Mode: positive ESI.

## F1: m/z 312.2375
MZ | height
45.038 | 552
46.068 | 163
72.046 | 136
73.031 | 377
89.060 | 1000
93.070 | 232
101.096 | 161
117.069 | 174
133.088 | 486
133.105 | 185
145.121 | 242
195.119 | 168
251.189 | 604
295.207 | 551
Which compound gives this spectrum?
Ion formula C14H34NO6+; adduct and structure open. Retention 3.7 min.

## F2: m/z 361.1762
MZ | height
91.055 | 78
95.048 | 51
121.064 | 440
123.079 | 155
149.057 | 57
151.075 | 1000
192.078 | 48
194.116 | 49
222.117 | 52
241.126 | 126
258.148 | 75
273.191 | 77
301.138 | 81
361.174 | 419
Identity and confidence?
Tentative composition C19H25N2O5+. This scan alone may not settle the call. Retention 3.8 min.
Assigned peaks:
  361.174 = C19H25N2O5+ (precursor)
  258.148 = C16H20NO2+ loss of C3H5NO3
  151.075 = C9H11O2+
  121.064 = C8H9O+
  91.055 = C7H7+

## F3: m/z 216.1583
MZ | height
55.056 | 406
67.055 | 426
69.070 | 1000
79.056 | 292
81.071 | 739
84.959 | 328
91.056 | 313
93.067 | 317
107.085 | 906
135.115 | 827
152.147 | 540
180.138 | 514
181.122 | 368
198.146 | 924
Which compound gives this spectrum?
C11H22NO3+; most likely C11H21NO3 as [M+H]+. No structure assigned. Class: Fatty Acyls. This scan alone may not settle the call. Retention 3.8 min.
Structure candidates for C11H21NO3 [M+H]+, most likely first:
  11-amino-11-oxoundecanoic acid, NC(=O)CCCCCCCCCC(=O)O (in silico), p=0.16
  something else, p=0.84
Assigned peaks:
  181.122 = C11H17O2+ loss of H2O + NH3
  180.138 = C11H18NO+ loss of 2 H2O
  135.115 = C10H15+ loss of CH7NO3
  107.085 = C8H11+ loss of C3H11NO3
  91.056 = C7H7+ loss of C4H15NO3
  81.071 = C6H9+ loss of C5H13NO3
  79.056 = C6H7+ loss of C5H15NO3
  69.070 = C5H9+ loss of C6H13NO3
  67.055 = C5H7+ loss of C6H15NO3

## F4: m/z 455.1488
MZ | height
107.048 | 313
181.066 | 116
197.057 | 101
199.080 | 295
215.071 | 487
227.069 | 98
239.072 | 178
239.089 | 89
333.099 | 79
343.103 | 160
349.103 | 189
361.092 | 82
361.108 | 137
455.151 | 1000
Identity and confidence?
Tentatively epsilon-viniferin, Oc1ccc(C=Cc2cc(O)cc3c2C(c2cc(O)cc(O)c2)C(c2ccc(O)cc2)O3)cc1 or a related isomer (C28H22O6, [M+H]+). This scan alone may not settle the call. Retention 3.9 min.
Structure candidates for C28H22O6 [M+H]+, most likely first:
  epsilon-viniferin, Oc1ccc(C=Cc2cc(O)cc3c2C(c2cc(O)cc(O)c2)C(c2ccc(O)cc2)O3)cc1, p=0.23
  Oc1ccc(C2Oc3cc(O)cc(C=Cc4ccccc4O)c3C2c2cc(O)cc(O)c2)cc1, p=0.13
  delta-viniferin, Oc1ccc(C2Oc3ccc(C=Cc4cc(O)cc(O)c4)cc3C2c2cc(O)cc(O)c2)cc1, p=0.12
  Pallidol, Oc1ccc(C2c3c(O)cc(O)cc3C3C(c4ccc(O)cc4)c4c(O)cc(O)cc4C23)cc1, p=0.09
  Oc1ccc(C=Cc2cc(O)cc3c2C(c2ccc(O)cc2)C(c2cc(O)cc(O)c2)O3)cc1, p=0.04
  something else, p=0.39
Assigned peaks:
  455.151 = C28H23O6+ (precursor)
  361.108 = C22H17O5+ loss of C6H6O
  239.072 = C15H11O3+
  227.069 = C14H11O3+
  215.071 = C13H11O3+
  181.066 = C13H9O+
  107.048 = C7H7O+

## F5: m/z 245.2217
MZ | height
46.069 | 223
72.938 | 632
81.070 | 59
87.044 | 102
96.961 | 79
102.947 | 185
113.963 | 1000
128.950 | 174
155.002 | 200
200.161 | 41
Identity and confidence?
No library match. No confident formula. By mass alone: 87.044 C4H7O2+. Retention 4.0 min.

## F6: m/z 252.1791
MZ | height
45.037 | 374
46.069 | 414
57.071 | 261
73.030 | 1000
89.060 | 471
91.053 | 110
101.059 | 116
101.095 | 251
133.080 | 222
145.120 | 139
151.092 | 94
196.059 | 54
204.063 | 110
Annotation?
Tentative composition C11H26NO5+. This ion alone may not settle the call. Retention 4.1 min.
Assigned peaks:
  101.059 = C5H9O2+ loss of C6H17NO3
  91.053 = C7H7+ loss of C4H19NO5
  89.060 = C4H9O2+ loss of C7H17NO3
  73.030 = C3H5O2+ loss of C8H21NO3
  57.071 = C4H9+ loss of C7H17NO5

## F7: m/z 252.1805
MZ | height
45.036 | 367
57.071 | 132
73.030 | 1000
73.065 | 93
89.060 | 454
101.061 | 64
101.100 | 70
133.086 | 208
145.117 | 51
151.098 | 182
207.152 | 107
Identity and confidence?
Tentatively 2-[2-(2-butoxyethoxy)ethoxy]ethyl formate, CCCCOCCOCCOCCOC=O or a related isomer (C11H22O5, [M+NH4]+). Class: Carboxylic acids and derivatives. Retention 4.2 min.
Structure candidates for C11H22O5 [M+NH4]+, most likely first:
  2-[2-(2-butoxyethoxy)ethoxy]ethyl formate, CCCCOCCOCCOCCOC=O, p=0.42
  something else, p=0.58
Assigned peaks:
  151.098 = C6H15O4+ loss of C5H11NO
  133.086 = C6H13O3+ loss of C5H13NO2
  101.061 = C5H9O2+ loss of C6H17NO3
  89.060 = C4H9O2+ loss of C7H17NO3
  73.065 = C4H9O+ loss of C7H17NO4
  73.030 = C3H5O2+ loss of C8H21NO3
  57.071 = C4H9+ loss of C7H17NO5

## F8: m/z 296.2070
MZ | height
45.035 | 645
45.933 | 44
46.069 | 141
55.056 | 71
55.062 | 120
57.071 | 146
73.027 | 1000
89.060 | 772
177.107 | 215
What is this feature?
C13H30NO6+; most likely C13H26O6 as [M+NH4]+. No structure assigned. Retention 4.2 min.
Structure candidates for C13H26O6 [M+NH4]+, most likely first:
  CCCCOCCOCCOCCOCCOC=O (in silico), p=0.22
  something else, p=0.78
Assigned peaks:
  89.060 = C4H9O2+
  73.027 = C3H5O2+
  57.071 = C4H9+
  55.056 = C4H7+
  45.035 = C2H5O+

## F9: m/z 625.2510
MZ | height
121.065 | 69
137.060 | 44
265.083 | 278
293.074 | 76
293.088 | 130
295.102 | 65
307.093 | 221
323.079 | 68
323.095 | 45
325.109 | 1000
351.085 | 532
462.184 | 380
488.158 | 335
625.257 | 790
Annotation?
Likely Grossamide or its isomer, COc1cc(C2Oc3c(OC)cc(C=CC(=O)NCCc4ccc(O)cc4)cc3C2C(=O)NCCc2ccc(O)cc2)ccc1O or a close isomer (C36H36N2O8, [M+H]+). Class: 2-arylbenzofuran flavonoids. Retention 4.3 min.
Structure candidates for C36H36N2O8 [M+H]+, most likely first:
  Grossamide or its isomer, COc1cc(C2Oc3c(OC)cc(C=CC(=O)NCCc4ccc(O)cc4)cc3C2C(=O)NCCc2ccc(O)cc2)ccc1O, p=0.49
  COc1cc(C=C(Oc2ccc(C=CC(=O)NCCc3ccc(O)cc3)cc2OC)C(=O)NCCc2ccc(O)cc2)ccc1O, p=0.03
  something else, p=0.48
Assigned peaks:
  625.257 = C36H37N2O8+ (precursor)
  462.184 = C34H24NO+ loss of C2H13NO7
  325.109 = C19H17O5+
  307.093 = C14H15N2O6+
  265.083 = C12H13N2O5+
  137.060 = C8H9O2+
  121.065 = C8H9O+

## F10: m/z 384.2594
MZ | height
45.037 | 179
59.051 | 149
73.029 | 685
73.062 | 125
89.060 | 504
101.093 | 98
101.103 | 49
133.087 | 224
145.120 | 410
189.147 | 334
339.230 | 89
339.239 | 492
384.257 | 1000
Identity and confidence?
Tentative composition C17H38NO8+. This scan alone may not settle the call. Retention 4.3 min.
Structure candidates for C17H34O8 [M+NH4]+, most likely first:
  CC(C)(C)OC(=O)CCOCCOCCOCCOCCOCCO, p=0.29
  something else, p=0.71
Assigned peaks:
  384.257 = C17H38NO8+ (precursor)
  339.239 = C16H35O7+ loss of CH3NO
  133.087 = C6H13O3+
  89.060 = C4H9O2+
  73.029 = C3H5O2+
  59.051 = C3H7O+

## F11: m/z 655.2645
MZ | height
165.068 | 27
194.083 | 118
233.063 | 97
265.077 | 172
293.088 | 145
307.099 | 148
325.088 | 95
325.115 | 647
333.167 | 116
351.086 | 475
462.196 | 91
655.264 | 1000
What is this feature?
C37H39N2O9+; most likely C37H38N2O9 as [M+H]+. No structure assigned. This scan alone may not settle the call. Retention 4.3 min.
Structure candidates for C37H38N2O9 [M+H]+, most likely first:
  COc1cc(C2Oc3c(OC)cc(C=CC(=O)NCCC(O)c4ccc(O)cc4)cc3C2C(=O)NCCc2ccc(O)cc2)ccc1O (in silico), p=0.07
  COc1ccc(CCNC(=O)C2c3cc(C=CC(=O)NCCc4ccc(O)cc4)cc(O)c3OC2c2ccc(OC)c(OC)c2)cc1O (in silico), p=0.03
  something else, p=0.90
Assigned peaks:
  655.264 = C37H39N2O9+ (precursor)
  351.086 = C20H15O6+
  325.088 = C22H13O3+
  293.088 = C11H17O9+
  233.063 = C4H13N2O9+

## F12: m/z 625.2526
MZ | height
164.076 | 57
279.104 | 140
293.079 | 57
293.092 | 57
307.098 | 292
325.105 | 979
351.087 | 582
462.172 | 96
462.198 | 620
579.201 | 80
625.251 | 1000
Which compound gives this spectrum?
Likely Grossamide or its isomer, COc1cc(C2Oc3c(OC)cc(C=CC(=O)NCCc4ccc(O)cc4)cc3C2C(=O)NCCc2ccc(O)cc2)ccc1O or a close isomer (C36H36N2O8, [M+H]+). Retention 4.3 min.
Structure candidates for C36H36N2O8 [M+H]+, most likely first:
  Grossamide or its isomer, COc1cc(C2Oc3c(OC)cc(C=CC(=O)NCCc4ccc(O)cc4)cc3C2C(=O)NCCc2ccc(O)cc2)ccc1O, p=0.26
  COc1cc(O)cc(C2Oc3c(OC)cc(C=CC(=O)NCCc4ccc(O)cc4)cc3C2C(=O)NCCc2ccc(O)cc2)c1, p=0.03
  something else, p=0.71
Assigned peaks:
  625.251 = C36H37N2O8+ (precursor)
  579.201 = C35H31O8+ loss of CH6N2
  462.172 = C30H24NO4+ loss of C6H13NO4
  351.087 = C20H15O6+
  307.098 = C19H15O4+
  293.092 = C17H13N2O3+

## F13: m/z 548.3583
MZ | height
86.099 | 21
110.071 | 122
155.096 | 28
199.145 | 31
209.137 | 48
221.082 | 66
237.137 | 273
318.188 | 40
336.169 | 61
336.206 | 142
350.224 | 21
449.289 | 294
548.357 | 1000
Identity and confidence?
C27H46N7O5+; most likely C27H45N7O5 as [M+H]+. No structure assigned. This scan alone may not settle the call. Retention 4.4 min.
Assigned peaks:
  548.357 = C27H46N7O5+ (precursor)
  449.289 = C22H37N6O4+ loss of C5H9NO
  336.206 = C16H26N5O3+
  336.169 = C15H22N5O4+
  318.188 = C11H24N7O4+
  237.137 = C16H17N2+
  199.145 = C10H19N2O2+
  110.071 = C5H8N3+

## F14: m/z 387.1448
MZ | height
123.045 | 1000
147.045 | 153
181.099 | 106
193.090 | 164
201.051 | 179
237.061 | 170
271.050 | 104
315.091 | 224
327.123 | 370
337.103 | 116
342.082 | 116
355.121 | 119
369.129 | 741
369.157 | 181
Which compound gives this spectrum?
C21H23O7+; most likely C21H22O7 as [M+H]+. No structure assigned. Retention 4.4 min.

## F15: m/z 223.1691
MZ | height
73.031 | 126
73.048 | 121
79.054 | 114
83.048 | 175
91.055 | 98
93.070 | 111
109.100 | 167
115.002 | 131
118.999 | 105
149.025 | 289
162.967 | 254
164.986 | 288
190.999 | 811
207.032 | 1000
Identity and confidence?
C14H23O2+; most likely C14H22O2 as [M+H]+. No structure assigned. Some main peaks are unassigned, so the spectrum may be mixed. Retention 4.5 min.

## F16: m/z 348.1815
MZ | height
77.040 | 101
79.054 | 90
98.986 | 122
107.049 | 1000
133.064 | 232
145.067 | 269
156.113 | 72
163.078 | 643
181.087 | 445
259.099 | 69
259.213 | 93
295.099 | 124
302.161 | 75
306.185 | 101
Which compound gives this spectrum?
Ion formula C19H26NO5+; adduct and structure open. This scan alone may not settle the call. Retention 4.5 min.
Assigned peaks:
  259.099 = C15H15O4+ loss of C4H11NO
  181.087 = C10H13O3+ loss of C9H13NO2
  133.064 = C9H9O+
  107.049 = C7H7O+
  79.054 = C6H7+

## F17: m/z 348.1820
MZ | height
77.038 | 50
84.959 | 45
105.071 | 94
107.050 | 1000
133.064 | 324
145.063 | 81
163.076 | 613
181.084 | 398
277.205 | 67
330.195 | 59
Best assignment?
C19H26NO5+; most likely C19H22O5 as [M+NH4]+. No structure assigned. Class: Benzene and substituted derivatives. Retention 4.6 min.
Structure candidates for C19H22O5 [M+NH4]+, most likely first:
  OCC(O)COc1ccc(Cc2ccc(OCC3CO3)cc2)cc1, p=0.59
  something else, p=0.41
Assigned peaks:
  181.084 = C10H13O3+ loss of C9H13NO2
  163.076 = C10H11O2+ loss of C9H15NO3
  133.064 = C9H9O+
  107.050 = C7H7O+
  105.071 = C8H9+
  77.038 = C6H5+

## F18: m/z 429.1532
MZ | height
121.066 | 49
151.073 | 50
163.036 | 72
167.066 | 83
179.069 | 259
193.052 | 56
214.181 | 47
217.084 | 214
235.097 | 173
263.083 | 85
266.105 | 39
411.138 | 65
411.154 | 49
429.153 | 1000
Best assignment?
Tentative composition C18H30KO9+. This ion alone may not settle the call. Retention 4.7 min.
Assigned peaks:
  429.153 = C18H30KO9+ (precursor)
  411.138 = C18H28KO8+ loss of H2O
  263.083 = C16H16KO+ loss of C2H14O8
  235.097 = C13H15O4+ loss of C5H15KO5
  217.084 = C8H18KO4+
  179.069 = C10H11O3+
  121.066 = C8H9O+

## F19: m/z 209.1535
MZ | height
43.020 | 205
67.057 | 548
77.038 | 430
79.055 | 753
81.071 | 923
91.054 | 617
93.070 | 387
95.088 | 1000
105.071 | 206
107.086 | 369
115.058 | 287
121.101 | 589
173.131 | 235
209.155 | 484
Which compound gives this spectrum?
Ion formula C13H21O2+; adduct and structure open. Retention 4.8 min.
Assigned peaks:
  209.155 = C13H21O2+ (precursor)
  173.131 = C13H17+ loss of 2 H2O
  121.101 = C9H13+ loss of C4H8O2
  107.086 = C8H11+ loss of C5H10O2
  105.071 = C8H9+ loss of C5H12O2
  93.070 = C7H9+ loss of C6H12O2
  91.054 = C7H7+ loss of C6H14O2
  81.071 = C6H9+ loss of C7H12O2
  79.055 = C6H7+ loss of C7H14O2
  77.038 = C6H5+ loss of C7H16O2

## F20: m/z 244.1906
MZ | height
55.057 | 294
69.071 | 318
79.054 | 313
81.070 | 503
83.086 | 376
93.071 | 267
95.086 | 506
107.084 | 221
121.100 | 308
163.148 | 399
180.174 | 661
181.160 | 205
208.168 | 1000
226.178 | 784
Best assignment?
C13H26NO3+; most likely C13H25NO3 as [M+H]+. No structure assigned. Retention 4.9 min.
Structure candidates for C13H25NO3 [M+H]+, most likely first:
  13-amino-13-oxotridecanoic acid, NC(=O)CCCCCCCCCCCC(=O)O (in silico), p=0.21
  something else, p=0.79
Assigned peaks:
  226.178 = C13H24NO2+ loss of H2O
  181.160 = C12H21O+ loss of CH5NO2
  180.174 = C12H22N+ loss of CH2O2 + H2O
  163.148 = C12H19+ loss of CH7NO3
  121.100 = C9H13+ loss of C4H13NO3
  107.084 = C8H11+ loss of C5H15NO3
  95.086 = C7H11+ loss of C6H15NO3
  93.071 = C7H9+ loss of C6H17NO3
  83.086 = C6H11+ loss of C7H15NO3
  81.070 = C6H9+ loss of C7H17NO3
  79.054 = C6H7+ loss of C7H19NO3
  69.071 = C5H9+ loss of C8H17NO3

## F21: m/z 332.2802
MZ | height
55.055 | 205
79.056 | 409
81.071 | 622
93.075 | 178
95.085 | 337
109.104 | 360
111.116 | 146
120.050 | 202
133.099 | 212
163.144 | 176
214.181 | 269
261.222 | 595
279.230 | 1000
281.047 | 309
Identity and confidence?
Tentative composition C18H38NO4+. Retention 4.9 min.
Assigned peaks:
  279.230 = C18H31O2+ loss of 2 H2O + NH3
  261.222 = C18H29O+ loss of H9NO3
  214.181 = C12H24NO2+ loss of C6H14O2
  111.116 = C8H15+
  95.085 = C7H11+
  81.071 = C6H9+
  79.056 = C6H7+
  55.055 = C4H7+

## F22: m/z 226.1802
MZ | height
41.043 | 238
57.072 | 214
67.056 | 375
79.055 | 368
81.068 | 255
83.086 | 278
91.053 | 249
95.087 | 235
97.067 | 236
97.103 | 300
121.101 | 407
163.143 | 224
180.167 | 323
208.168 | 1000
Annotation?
Ion formula C13H24NO2+; adduct and structure open. This scan alone may not settle the call. Retention 4.9 min.

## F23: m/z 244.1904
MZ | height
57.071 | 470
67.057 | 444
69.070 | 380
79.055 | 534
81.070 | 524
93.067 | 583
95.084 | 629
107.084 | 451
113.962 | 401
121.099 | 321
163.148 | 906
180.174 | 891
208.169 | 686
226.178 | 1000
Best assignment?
C13H26NO3+; most likely C13H25NO3 as [M+H]+. No structure assigned. Class: Fatty Acyls. Retention 4.9 min.
Structure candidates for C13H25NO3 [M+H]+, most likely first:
  13-amino-13-oxotridecanoic acid, NC(=O)CCCCCCCCCCCC(=O)O (in silico), p=0.21
  something else, p=0.79
Assigned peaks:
  208.169 = C13H22NO+ loss of 2 H2O
  180.174 = C12H22N+ loss of CH2O2 + H2O
  163.148 = C12H19+ loss of CH7NO3
  107.084 = C8H11+ loss of C5H15NO3
  95.084 = C7H11+ loss of C6H15NO3
  81.070 = C6H9+ loss of C7H17NO3
  79.055 = C6H7+ loss of C7H19NO3
  69.070 = C5H9+ loss of C8H17NO3
  57.071 = C4H9+ loss of C9H17NO3

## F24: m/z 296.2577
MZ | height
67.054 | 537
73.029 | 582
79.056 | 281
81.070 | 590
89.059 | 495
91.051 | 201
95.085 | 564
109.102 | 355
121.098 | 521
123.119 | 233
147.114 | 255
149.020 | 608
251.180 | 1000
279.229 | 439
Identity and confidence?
Tentative composition C18H34NO2+. Retention 4.9 min.

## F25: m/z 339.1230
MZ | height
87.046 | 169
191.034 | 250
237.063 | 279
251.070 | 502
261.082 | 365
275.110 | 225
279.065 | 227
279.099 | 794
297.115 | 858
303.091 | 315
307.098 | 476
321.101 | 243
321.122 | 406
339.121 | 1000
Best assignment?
Ion formula C20H19O5+; adduct and structure open. Retention 4.9 min.

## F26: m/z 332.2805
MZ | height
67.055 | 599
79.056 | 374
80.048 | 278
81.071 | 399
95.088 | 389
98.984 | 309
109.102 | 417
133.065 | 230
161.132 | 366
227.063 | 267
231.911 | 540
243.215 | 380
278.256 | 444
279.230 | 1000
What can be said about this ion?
Tentative composition C18H38NO4+. Class: Fatty Acyls. Retention 5.0 min.
Assigned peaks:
  279.230 = C18H31O2+ loss of 2 H2O + NH3
  161.132 = C12H17+ loss of C6H21NO4
  133.065 = C9H9O+ loss of C9H29NO3
  109.102 = C8H13+
  81.071 = C6H9+
  79.056 = C6H7+
  67.055 = C5H7+

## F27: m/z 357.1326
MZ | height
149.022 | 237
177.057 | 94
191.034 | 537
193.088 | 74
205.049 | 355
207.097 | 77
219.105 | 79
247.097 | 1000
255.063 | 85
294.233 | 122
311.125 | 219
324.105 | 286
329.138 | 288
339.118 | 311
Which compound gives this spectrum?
Tentative composition C20H21O6+. Retention 5.0 min.
Assigned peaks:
  329.138 = C19H21O5+ loss of CO
  311.125 = C19H19O4+ loss of CH2O2
  247.097 = C14H15O4+ loss of C6H6O2
  205.049 = C11H9O4+ loss of C9H12O2
  191.034 = C10H7O4+ loss of C10H14O2

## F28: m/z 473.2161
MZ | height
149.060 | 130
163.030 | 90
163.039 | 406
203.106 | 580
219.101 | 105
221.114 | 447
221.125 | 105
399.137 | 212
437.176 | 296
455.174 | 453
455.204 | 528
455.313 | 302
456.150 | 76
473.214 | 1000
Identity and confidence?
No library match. No confident formula. Neutral losses: H2O to 455.204. Retention 5.1 min.

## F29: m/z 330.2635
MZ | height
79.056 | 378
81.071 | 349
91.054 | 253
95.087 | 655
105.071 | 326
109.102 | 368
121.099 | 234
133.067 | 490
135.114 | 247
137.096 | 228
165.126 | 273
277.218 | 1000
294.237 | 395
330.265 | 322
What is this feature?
Tentative composition C18H36NO4+. Retention 5.1 min.

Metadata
Source given for the study: unidentified soil organisms
MS platform: TripleTOF 5600
Study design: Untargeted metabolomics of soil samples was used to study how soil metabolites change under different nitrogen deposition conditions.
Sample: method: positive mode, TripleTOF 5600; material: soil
Study: Nitrogen deposition soil samples
Tags: untargeted soil metabolomics
Accession: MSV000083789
